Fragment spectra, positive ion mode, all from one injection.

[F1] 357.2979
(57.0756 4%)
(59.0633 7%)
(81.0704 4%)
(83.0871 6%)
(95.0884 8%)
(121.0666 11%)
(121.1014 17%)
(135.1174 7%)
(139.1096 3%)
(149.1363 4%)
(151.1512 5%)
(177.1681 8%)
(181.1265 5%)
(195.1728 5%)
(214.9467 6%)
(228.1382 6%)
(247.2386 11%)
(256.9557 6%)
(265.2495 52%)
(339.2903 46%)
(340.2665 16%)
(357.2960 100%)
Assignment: Mass differences fit H2O to 339.2903. By mass alone: 135.1174 C10H15+, 121.1014 C9H13+, 81.0704 C6H9+. Observed at 1.3 min.

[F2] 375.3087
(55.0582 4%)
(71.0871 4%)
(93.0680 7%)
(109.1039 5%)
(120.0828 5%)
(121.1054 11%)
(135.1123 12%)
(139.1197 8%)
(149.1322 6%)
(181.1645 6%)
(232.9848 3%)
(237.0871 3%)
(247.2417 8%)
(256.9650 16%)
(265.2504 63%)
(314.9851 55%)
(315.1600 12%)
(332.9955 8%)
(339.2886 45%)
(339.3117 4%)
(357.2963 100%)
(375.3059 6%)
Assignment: Tentative composition C21H43O5+. Another ion of the same compound would help confirm this. Observed at 1.3 min.

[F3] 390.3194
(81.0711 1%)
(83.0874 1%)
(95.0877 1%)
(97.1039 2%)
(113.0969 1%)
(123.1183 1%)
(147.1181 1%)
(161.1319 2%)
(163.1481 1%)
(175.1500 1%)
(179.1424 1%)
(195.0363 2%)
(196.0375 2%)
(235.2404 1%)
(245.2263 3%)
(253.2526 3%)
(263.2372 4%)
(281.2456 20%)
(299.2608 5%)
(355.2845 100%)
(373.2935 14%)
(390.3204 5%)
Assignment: C21H44NO5+; most likely C21H40O5 as [M+NH4]+. No structure assigned. (p = 0.99). Observed at 1.3 min.
Fragment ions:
- 355.2845: C21H39O4+ (H2O + NH3 lost)
- 373.2935: C21H41O5+ (NH3 lost)
- 390.3204: C21H44NO5+ (precursor)

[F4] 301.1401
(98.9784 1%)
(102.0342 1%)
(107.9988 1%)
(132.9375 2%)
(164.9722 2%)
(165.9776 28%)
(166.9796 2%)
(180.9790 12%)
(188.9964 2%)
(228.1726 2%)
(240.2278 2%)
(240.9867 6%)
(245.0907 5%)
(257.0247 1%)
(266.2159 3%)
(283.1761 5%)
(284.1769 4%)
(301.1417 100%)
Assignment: Tentative composition C16H22NaO4+. Observed at 1.2 min.

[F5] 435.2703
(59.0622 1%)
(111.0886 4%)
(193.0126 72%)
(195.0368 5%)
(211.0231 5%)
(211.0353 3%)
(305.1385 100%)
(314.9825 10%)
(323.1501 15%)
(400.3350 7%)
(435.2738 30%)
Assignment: C25H39O6+; most likely C25H38O6 as [M+H]+. No structure assigned. (p = 0.94). Observed at 1.3 min.
Fragment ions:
- 193.0126: C9H5O5+
- 211.0231: C9H7O6+
- 305.1385: C17H21O5+
- 323.1501: C17H23O6+
- 435.2738: C25H39O6+ (precursor)
Ranked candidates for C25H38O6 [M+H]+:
- 2,5-bis(octoxycarbonyl)benzoic acid, CCCCCCCCOC(=O)c1ccc(C(=O)OCCCCCCCC)c(C(=O)O)c1 (0.10)
- 2,5-bis(2-ethylhexoxycarbonyl)benzoic acid, CCCCC(CC)COC(=O)c1ccc(C(=O)OCC(CC)CCCC)c(C(=O)O)c1 (0.09)
- 2,4-Di-(2-ethylhexyl) trimellitate, CCCCC(CC)COC(=O)c1ccc(C(=O)O)c(C(=O)OCC(CC)CCCC)c1 (0.06)
- 3,4-bis(2-ethylhexoxycarbonyl)benzoic acid, CCCCC(CC)COC(=O)c1ccc(C(=O)O)cc1C(=O)OCC(CC)CCCC (0.03)
- none of these (0.72)

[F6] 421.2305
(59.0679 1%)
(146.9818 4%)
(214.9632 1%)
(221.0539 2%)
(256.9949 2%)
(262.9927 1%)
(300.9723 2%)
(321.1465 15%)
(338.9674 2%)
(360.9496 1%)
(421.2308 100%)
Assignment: Ion formula C18H39NaO7P+; adduct and structure open. A better scan would help confirm this. Observed at 1.2 min.

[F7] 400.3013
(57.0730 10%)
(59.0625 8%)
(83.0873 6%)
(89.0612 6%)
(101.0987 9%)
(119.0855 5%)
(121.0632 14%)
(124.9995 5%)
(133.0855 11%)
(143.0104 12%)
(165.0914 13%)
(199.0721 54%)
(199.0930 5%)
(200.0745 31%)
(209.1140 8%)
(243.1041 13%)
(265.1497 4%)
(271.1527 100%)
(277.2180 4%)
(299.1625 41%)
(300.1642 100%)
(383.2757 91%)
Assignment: Mass differences fit NH3 to 383.2757. By mass alone: 119.0855 C9H11+. Observed at 1.3 min.

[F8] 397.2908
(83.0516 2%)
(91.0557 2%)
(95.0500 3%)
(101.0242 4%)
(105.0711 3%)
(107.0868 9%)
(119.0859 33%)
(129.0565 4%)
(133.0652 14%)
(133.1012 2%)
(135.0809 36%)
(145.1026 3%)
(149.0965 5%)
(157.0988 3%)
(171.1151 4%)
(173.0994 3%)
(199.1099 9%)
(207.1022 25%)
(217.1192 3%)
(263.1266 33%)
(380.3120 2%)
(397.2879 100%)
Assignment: By mass alone: 133.1012 C10H13+, 119.0859 C9H11+, 105.0711 C8H9+, 101.0242 C4H5O3+, 95.0500 C6H7O+. Observed at 1.3 min.

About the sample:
Organism: Homo sapiens
Sample metadata: clinical group: bipolar disorder (type I); method: positive mode QTOF; material: fasted plasma
Data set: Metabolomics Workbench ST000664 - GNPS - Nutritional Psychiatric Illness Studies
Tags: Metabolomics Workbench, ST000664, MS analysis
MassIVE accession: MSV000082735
